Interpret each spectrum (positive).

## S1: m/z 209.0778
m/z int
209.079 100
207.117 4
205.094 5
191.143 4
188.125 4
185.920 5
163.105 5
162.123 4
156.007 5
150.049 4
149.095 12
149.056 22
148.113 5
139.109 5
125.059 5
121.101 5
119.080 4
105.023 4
Ion formula probably C9H14NaO4+. A better scan would help confirm this. tR 2.4 min.

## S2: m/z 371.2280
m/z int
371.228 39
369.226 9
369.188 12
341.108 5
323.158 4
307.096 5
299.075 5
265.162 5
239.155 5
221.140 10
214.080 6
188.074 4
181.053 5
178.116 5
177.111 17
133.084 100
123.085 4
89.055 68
The ion is C16H35O9+. A better scan would help confirm this. Confidence 0.93. tR 2.4 min.
Assigned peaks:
  m/z 133.084 C6H13O3+
  m/z 177.111 C8H17O4+
  m/z 265.162 C12H25O6+
  m/z 371.228 precursor

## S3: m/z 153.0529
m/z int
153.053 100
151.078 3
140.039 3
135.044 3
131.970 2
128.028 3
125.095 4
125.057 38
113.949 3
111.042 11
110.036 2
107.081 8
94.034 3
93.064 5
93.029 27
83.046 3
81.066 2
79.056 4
The ion is C8H9O3+. A better scan would help confirm this. tR 2.4 min.

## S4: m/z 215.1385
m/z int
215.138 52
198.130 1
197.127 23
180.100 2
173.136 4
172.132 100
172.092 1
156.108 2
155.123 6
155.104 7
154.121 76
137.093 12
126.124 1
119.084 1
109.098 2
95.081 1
[M+H]+ of C10H18N2O3; a weak lead is Dethiobiotin, CC1NC(=O)NC1CCCCCC(=O)O or something close to it. Confidence 0.50. tR 2.5 min.
Assigned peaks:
  m/z 137.093 C4H13N2O3+
  m/z 154.121 C9H16NO+
  m/z 172.132 C9H18NO2+
  m/z 197.127 C10H17N2O2+
  m/z 215.138 precursor
Possible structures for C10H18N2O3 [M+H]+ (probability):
  Dethiobiotin, CC1NC(=O)NC1CCCCCC(=O)O, p=0.39
  2-[1-[(carbamoylamino)methyl]cyclohexyl]acetic acid, NC(=O)NCC1(CC(=O)O)CCCCC1, p=0.16
  none of these, p=0.45

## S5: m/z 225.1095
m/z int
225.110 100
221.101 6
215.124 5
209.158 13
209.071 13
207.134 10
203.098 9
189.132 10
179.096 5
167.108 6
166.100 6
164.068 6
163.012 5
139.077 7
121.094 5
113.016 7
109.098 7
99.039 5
Ion formula probably C12H17O4+. A better scan would help confirm this. tR 2.5 min.

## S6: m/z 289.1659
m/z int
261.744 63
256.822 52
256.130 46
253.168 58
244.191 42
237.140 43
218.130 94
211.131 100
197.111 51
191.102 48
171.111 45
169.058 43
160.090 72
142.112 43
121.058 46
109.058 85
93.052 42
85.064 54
Ion formula probably C14H25O6+. A better scan would help confirm this. tR 2.6 min.

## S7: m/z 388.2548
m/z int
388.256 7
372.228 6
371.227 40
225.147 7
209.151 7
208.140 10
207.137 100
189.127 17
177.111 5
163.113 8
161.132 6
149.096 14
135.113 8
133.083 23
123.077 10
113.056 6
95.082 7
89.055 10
[M+NH4]+ of C16H34O9, probably Octaethylene glycol, OCCOCCOCCOCCOCCOCCOCCOCCO. Likely class: Organooxygen compounds. Confidence 0.80. tR 2.4 min.
Assigned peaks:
  m/z 149.096 C10H13O+
  m/z 161.132 C12H17+
  m/z 177.111 C8H17O4+
  m/z 189.127 C13H17O+
  m/z 207.137 C13H19O2+
  m/z 209.151 C13H21O2+
  m/z 225.147 C13H21O3+
  m/z 371.227 C16H35O9+
  m/z 388.256 precursor
Possible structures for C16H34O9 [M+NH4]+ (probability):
  Octaethylene glycol, OCCOCCOCCOCCOCCOCCOCCOCCO, p=0.80
  none of these, p=0.20

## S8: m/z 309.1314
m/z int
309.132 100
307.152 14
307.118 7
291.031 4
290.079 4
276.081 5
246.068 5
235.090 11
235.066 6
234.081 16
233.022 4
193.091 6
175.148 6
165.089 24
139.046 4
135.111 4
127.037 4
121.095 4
The ion is C14H22NaO6+. A better scan would help confirm this. tR 2.5 min.

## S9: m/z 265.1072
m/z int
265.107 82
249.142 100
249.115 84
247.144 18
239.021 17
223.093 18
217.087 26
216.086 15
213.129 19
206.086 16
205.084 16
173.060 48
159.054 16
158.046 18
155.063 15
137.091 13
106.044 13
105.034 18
The ion is C14H17O5+. A better scan would help confirm this. Much of the strong signal is not assigned to this ion. tR 2.5 min.

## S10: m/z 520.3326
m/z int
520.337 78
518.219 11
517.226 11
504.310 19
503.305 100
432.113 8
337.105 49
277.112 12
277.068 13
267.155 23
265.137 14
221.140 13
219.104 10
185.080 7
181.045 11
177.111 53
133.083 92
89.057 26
Neutral losses: NH3 to 503.305. tR 2.6 min.

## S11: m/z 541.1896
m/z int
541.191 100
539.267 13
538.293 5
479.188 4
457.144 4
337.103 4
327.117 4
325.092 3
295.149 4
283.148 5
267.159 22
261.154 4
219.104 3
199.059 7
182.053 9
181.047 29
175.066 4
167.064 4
Ion formula probably C23H34NaO13+. Another ion of the same compound would help confirm this. Confidence 0.69. tR 2.5 min.
Assigned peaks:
  m/z 199.059 C9H11O5+
  m/z 267.159 C15H23O4+
  m/z 325.092 C15H17O8+
  m/z 327.117 C17H20NaO5+
  m/z 337.103 C20H17O5+
  m/z 479.188 C22H32NaO10+
  m/z 541.191 precursor

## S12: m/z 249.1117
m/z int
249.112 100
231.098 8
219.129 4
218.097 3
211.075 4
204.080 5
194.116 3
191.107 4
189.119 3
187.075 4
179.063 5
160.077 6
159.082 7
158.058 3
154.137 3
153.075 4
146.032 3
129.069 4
Ion formula probably C14H17O4+. tR 2.5 min.

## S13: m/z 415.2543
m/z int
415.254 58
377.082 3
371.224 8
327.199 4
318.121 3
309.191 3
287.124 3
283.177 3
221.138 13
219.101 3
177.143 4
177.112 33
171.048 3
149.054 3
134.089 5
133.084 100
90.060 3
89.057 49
[M+H]+ of C18H38O10, probably Nonaethylene glycol, OCCOCCOCCOCCOCCOCCOCCOCCOCCO. Likely class: Organooxygen compounds. Confidence 0.82. tR 2.4 min.
Assigned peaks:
  m/z 133.084 C6H13O3+
  m/z 177.112 C8H17O4+
  m/z 221.138 C10H21O5+
  m/z 371.224 C16H35O9+
  m/z 415.254 precursor
Possible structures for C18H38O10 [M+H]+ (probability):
  Nonaethylene glycol, OCCOCCOCCOCCOCCOCCOCCOCCOCCO, p=0.82
  none of these, p=0.18

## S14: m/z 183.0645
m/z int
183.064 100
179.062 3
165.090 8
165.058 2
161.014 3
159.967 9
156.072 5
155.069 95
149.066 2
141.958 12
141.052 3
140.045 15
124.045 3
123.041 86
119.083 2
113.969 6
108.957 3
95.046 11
Tentatively Syringaldehyde, COc1cc(C=O)cc(OC)c1O (C9H10O4, [M+H]+). Likely class: Phenols. A better scan would help confirm this. Confidence 0.66. tR 2.5 min.
Assigned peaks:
  m/z 155.069 C8H11O3+
  m/z 183.064 precursor
Possible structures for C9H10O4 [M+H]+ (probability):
  Syringaldehyde, COc1cc(C=O)cc(OC)c1O, p=0.66
  none of these, p=0.34

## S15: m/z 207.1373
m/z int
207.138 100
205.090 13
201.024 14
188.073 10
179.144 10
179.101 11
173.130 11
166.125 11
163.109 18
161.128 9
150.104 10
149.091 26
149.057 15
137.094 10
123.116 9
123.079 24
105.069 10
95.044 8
The ion is C13H19O2+. tR 2.4 min.

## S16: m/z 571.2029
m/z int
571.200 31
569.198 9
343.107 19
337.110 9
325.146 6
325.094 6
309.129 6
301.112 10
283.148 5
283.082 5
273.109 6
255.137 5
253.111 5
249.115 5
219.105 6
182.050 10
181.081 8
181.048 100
Likely formula C26H34O14 ([M+H]+, ion C26H35O14+). Likely class: Tannins. A better scan would help confirm this. Confidence 0.92. tR 2.5 min.
Assigned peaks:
  m/z 181.048 C9H9O4+
  m/z 255.137 C17H19O2+
  m/z 273.109 C16H17O4+
  m/z 283.082 C13H15O7+
  m/z 283.148 C22H19+
  m/z 301.112 C10H21O10+
  m/z 309.129 C16H21O6+
  m/z 325.146 C13H25O9+
  m/z 337.110 C13H21O10+

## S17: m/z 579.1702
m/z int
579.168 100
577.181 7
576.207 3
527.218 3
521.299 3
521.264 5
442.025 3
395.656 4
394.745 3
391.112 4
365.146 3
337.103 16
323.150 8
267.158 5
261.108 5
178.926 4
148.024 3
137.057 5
Ion formula probably C27H31O14+. tR 2.4 min.

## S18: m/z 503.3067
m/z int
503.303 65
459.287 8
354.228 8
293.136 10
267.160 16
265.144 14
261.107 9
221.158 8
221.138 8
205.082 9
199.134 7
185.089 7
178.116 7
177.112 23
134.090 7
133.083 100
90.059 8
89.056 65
The ion is C22H47O12+. Much of the strong signal is not assigned to this ion. tR 2.6 min.

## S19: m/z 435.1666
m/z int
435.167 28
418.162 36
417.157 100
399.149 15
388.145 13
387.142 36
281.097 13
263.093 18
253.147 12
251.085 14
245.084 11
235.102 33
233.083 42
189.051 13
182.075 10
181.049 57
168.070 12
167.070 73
The ion is C22H27O9+. A better scan would help confirm this. tR 2.6 min.

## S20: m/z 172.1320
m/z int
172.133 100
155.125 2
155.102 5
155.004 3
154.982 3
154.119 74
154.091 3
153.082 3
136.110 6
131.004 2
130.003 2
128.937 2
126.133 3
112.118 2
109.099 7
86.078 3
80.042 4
The ion is C9H18NO2+. A better scan would help confirm this. tR 2.5 min.

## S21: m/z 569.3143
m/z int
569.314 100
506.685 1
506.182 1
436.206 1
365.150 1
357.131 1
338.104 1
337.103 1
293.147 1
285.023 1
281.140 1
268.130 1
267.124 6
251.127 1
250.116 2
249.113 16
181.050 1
[M+Na]+ of C24H50O13, probably dodecaethylene glycol, OCCOCCOCCOCCOCCOCCOCCOCCOCCOCCOCCOCCO. Another ion of the same compound would help confirm this. Confidence 0.78. tR 2.6 min.
Assigned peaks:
  m/z 181.050 C9H9O4+
  m/z 249.113 C14H17O4+
  m/z 267.124 C14H19O5+
  m/z 281.140 C15H21O5+
  m/z 569.314 precursor

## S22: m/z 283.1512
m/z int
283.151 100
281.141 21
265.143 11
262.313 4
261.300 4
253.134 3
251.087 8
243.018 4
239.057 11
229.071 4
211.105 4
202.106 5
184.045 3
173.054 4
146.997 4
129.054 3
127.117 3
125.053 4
Ion formula probably C15H23O5+. A better scan would help confirm this. tR 2.4 min.

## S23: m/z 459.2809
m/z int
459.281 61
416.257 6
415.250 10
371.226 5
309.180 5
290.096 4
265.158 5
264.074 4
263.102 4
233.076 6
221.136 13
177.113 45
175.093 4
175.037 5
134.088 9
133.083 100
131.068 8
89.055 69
The ion is C20H43O11+. A better scan would help confirm this. Much of the strong signal is not assigned to this ion. tR 2.5 min.

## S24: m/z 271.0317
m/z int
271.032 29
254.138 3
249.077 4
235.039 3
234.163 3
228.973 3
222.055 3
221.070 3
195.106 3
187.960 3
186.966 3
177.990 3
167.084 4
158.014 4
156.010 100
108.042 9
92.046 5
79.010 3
Tentatively sulfamethizole, Cc1nnc(NS(=O)(=O)c2ccc(N)cc2)s1 (C9H10N4O2S2, [M+H]+). Confidence 0.56. tR 2.4 min.
Assigned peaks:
  m/z 156.010 C6H6NO2S+
  m/z 271.032 precursor
Possible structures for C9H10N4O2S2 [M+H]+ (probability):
  sulfamethizole, Cc1nnc(NS(=O)(=O)c2ccc(N)cc2)s1, p=0.56
  none of these, p=0.44

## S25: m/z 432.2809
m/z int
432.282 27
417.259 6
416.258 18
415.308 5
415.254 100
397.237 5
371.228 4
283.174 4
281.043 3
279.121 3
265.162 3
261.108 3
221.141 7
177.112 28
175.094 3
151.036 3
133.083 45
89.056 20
Tentatively Nonaethylene glycol, OCCOCCOCCOCCOCCOCCOCCOCCOCCO (C18H38O10, [M+NH4]+). Another ion of the same compound would help confirm this. Confidence 0.56. tR 2.4 min.
Assigned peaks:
  m/z 177.112 C8H17O4+
  m/z 371.228 C16H35O9+
  m/z 415.254 C18H39O10+
  m/z 432.282 precursor

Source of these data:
Species: Homo sapiens
MS platform: maXis
Study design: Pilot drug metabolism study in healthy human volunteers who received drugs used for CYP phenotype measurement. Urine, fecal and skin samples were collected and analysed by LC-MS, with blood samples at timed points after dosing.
Clinical group: healthy
Material: skin
Project: DrugMetabolism
Keywords: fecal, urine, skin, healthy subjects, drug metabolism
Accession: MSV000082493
